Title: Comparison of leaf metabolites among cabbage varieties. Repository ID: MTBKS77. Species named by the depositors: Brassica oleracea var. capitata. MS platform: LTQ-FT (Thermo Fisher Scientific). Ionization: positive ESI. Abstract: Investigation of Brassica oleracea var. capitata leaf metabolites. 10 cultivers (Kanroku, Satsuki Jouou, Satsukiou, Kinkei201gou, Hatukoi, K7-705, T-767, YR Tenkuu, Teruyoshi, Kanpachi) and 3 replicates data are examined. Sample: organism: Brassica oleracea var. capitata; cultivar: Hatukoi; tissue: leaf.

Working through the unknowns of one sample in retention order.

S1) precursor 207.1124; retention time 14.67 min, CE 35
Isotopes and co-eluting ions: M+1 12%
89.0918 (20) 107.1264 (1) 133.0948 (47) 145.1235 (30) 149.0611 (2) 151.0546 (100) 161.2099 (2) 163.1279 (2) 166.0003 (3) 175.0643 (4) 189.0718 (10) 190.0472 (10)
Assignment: Ion formula probably C11H15N2O2+. Another ion of the same compound would help confirm this. Much of the strong signal is not assigned to this ion.

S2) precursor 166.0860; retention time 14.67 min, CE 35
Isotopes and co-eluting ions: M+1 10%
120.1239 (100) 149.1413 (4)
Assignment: Ion formula probably C9H12NO2+. A better scan would help confirm this. Much of the strong signal is not assigned to this ion.

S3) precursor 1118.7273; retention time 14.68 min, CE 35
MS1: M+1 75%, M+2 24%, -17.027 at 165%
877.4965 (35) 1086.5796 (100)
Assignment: Ion formula probably C60H96N9O11+. Another ion of the same compound would help confirm this. Much of the strong signal is not assigned to this ion.

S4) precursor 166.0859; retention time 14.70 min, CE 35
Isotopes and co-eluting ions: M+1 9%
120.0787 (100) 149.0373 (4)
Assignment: Ion formula probably C9H12NO2+. A better scan would help confirm this.

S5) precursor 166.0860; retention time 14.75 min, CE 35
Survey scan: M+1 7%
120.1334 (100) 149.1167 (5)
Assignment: Ion formula probably C9H12NO2+. A better scan would help confirm this. Much of the strong signal is not assigned to this ion.

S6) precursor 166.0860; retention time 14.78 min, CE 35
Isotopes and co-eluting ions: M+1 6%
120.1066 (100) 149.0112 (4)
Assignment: Ion formula probably C9H12NO2+. A better scan would help confirm this. Much of the strong signal is not assigned to this ion.

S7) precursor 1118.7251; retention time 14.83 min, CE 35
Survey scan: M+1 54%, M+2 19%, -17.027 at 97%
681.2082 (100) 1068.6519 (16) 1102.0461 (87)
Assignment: Ion formula probably C60H96N9O11+. Another ion of the same compound would help confirm this.

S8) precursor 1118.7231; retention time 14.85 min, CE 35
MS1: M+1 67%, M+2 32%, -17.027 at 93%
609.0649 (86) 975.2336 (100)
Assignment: Ion formula probably C60H96N9O11+. Another ion of the same compound would help confirm this. Much of the strong signal is not assigned to this ion.

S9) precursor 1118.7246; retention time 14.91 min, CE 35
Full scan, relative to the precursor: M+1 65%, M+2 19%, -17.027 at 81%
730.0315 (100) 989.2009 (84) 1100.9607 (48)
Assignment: Ion formula probably C60H96N9O11+. Another ion of the same compound would help confirm this. Much of the strong signal is not assigned to this ion.

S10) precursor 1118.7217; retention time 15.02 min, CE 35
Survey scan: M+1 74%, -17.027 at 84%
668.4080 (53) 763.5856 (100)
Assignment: Ion formula probably C60H96N9O11+. Another ion of the same compound would help confirm this.

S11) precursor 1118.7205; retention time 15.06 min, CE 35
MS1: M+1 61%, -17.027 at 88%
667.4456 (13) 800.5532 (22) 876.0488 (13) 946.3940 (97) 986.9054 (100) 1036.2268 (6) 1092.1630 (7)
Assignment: Ion formula probably C60H96N9O11+. Another ion of the same compound would help confirm this. Much of the strong signal is not assigned to this ion.

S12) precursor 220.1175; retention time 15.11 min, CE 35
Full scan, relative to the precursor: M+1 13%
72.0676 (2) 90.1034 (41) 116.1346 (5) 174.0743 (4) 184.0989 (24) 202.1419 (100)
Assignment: Ion formula C9H18NO5+; adduct and structure open. A better scan would help confirm this. Much of the strong signal is not assigned to this ion.

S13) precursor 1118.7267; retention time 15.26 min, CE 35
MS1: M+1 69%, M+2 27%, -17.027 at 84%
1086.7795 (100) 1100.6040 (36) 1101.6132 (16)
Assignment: Ion formula C60H96N9O11+; adduct and structure open. Another ion of the same compound would help confirm this. Much of the strong signal is not assigned to this ion.

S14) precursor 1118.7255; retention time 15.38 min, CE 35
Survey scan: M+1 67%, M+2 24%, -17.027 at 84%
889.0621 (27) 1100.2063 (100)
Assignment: Ion formula probably C60H96N9O11+. Another ion of the same compound would help confirm this. Much of the strong signal is not assigned to this ion.

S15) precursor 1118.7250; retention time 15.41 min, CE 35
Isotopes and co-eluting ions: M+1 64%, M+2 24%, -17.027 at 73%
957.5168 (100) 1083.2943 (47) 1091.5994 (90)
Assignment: Ion formula probably C60H96N9O11+. Another ion of the same compound would help confirm this. Much of the strong signal is not assigned to this ion.

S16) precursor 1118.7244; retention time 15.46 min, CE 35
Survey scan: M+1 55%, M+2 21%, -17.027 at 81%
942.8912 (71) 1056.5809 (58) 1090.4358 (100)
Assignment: Ion formula probably C60H96N9O11+. Another ion of the same compound would help confirm this. Much of the strong signal is not assigned to this ion.

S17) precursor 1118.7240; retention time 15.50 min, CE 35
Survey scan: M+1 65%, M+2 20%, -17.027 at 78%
895.4849 (100)(C45H67N8O11+) 1026.5999 (39)
Assignment: Ion formula probably C60H96N9O11+. Another ion of the same compound would help confirm this.

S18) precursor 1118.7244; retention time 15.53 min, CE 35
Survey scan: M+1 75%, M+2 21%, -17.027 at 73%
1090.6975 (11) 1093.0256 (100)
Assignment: Ion formula probably C60H96N9O11+. Another ion of the same compound would help confirm this. Much of the strong signal is not assigned to this ion.

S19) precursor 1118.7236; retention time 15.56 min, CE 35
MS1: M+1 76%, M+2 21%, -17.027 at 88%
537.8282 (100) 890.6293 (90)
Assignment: Ion formula probably C60H96N9O11+. Another ion of the same compound would help confirm this. Much of the strong signal is not assigned to this ion.
